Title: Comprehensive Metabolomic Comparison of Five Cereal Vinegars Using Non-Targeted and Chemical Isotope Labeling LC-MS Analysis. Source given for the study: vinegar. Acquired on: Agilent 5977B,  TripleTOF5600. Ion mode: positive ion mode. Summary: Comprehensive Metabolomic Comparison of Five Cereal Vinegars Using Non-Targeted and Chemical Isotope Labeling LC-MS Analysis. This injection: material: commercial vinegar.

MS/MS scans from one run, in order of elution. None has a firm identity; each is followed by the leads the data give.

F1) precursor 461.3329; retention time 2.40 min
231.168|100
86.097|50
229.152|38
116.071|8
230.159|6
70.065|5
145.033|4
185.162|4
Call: Ion formula probably C22H45N4O6+. Another ion of the same compound would help confirm this. Some main peaks are unassigned, so the spectrum may be mixed.

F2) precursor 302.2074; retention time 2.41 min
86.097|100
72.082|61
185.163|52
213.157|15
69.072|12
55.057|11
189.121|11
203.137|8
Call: Ion formula C14H28N3O4+; adduct and structure open. This scan alone may not settle the call.

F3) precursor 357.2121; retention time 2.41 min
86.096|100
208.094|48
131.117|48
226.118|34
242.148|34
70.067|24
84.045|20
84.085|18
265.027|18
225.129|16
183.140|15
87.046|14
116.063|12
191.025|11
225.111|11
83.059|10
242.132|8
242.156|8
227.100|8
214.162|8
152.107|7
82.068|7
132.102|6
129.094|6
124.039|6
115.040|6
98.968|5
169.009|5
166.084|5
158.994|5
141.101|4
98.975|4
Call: Ion formula C16H29N4O5+; adduct and structure open. This scan alone may not settle the call.

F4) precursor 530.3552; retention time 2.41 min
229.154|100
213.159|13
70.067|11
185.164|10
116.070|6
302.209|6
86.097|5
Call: By mass alone: 116.070 C5H10NO2+, 86.097 C5H12N+. No formula scored well. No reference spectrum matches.

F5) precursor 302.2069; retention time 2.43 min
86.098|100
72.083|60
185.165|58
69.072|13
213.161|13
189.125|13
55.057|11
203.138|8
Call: C14H28N3O4+; most likely C14H27N3O4 as [M+H]+. No structure assigned. This scan alone may not settle the call. Estimated probability 0.90.
Ranked candidates for C14H27N3O4 [M+H]+: CC(=O)NC(CC(C)C)C(=O)NC(CCCCN)C(=O)O 10%; CCC(C)C(NC(C)=O)C(=O)NC(CCCCN)C(=O)O (in silico) 4%; other 86%

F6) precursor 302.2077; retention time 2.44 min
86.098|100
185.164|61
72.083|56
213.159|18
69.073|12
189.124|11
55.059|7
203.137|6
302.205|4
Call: Ion formula C14H28N3O4+; adduct and structure open. This scan alone may not settle the call.

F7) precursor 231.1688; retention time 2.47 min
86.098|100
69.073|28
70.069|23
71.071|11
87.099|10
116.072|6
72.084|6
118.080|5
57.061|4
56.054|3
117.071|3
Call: Ion formula probably C11H23N2O3+. This scan alone may not settle the call. Some main peaks are unassigned, so the spectrum may be mixed.

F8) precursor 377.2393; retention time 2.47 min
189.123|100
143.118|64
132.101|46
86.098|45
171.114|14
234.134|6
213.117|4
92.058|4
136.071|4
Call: Ion formula C16H33N4O6+; adduct and structure open.

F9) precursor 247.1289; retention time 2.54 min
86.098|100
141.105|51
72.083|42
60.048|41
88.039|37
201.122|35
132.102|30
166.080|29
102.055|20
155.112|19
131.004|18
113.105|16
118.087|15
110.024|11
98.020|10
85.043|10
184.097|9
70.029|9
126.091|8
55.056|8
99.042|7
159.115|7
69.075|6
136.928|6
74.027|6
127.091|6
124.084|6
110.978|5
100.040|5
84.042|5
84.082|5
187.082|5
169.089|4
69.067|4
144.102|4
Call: Losses from the precursor: C5H7NO3 to 118.087. C10H19N2O5+; most likely C10H18N2O5 as [M+H]+. No structure assigned. Some main peaks are unassigned, so the spectrum may be mixed.

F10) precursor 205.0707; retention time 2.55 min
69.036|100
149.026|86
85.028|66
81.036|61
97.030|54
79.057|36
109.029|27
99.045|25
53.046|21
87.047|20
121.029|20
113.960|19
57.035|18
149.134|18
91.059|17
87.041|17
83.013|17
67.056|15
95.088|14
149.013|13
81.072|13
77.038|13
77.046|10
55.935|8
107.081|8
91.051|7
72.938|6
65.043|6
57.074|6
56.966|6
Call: Ion formula C8H13O6+; adduct and structure open. This scan alone may not settle the call. Some main peaks are unassigned, so the spectrum may be mixed.

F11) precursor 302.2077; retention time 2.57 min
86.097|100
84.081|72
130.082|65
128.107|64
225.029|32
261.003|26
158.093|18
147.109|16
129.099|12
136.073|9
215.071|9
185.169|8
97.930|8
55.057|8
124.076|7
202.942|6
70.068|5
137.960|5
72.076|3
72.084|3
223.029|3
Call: C14H28N3O4+; most likely C14H27N3O4 as [M+H]+. No structure assigned. This scan alone may not settle the call. Estimated probability 0.76.
Ranked candidates for C14H27N3O4 [M+H]+: Ile-Val-Ala, CCC(C)C(N)C(=O)NC(C(=O)NC(C)C(=O)O)C(C)C 17%; Val-Ile-Ala, CCC(C)C(NC(=O)C(N)C(C)C)C(=O)NC(C)C(=O)O 3%; other 80%

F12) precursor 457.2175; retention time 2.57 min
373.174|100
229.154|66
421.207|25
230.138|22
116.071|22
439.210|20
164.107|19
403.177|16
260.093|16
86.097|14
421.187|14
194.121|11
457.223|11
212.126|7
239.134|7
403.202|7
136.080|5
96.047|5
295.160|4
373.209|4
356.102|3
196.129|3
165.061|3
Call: Losses from the precursor: H2O to 439.210. By mass alone: 164.107 C10H14NO+, 116.071 C5H10NO2+, 86.097 C5H12N+. No formula scored well. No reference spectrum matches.

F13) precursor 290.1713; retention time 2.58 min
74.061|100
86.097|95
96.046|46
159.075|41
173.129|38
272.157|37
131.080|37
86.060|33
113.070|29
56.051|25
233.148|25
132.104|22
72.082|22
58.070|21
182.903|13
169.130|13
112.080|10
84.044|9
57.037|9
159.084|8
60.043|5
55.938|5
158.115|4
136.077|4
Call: Ion formula C12H24N3O5+; adduct and structure open. This scan alone may not settle the call.

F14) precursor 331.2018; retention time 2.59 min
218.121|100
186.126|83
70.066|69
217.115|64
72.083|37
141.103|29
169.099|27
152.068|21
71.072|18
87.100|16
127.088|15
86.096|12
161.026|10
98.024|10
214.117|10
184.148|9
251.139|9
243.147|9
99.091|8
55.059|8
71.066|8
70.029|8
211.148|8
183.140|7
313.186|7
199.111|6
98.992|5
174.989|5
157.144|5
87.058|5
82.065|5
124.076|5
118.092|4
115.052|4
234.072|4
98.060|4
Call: By mass alone: 141.103 C7H13N2O+, 99.091 C5H11N2+, 98.024 C4H4NO2+, 86.096 C5H12N+, 70.029 C3H4NO+. No formula scored well. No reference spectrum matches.

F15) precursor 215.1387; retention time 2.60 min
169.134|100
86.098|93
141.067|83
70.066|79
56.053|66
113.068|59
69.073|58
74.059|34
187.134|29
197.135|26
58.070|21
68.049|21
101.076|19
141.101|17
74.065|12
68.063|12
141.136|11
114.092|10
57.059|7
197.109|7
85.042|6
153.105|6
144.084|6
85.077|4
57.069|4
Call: Losses from the precursor: CH2O2 to 169.134. Main product ions: 169.134 C9H17N2O+, 141.067 C6H9N2O2+. Ion formula C10H19N2O3+; adduct and structure open. May be an in-source fragment.

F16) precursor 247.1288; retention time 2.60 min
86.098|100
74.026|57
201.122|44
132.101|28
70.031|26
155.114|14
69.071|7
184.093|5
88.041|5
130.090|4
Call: Ion formula C10H19N2O5+; adduct and structure open. This scan alone may not settle the call.
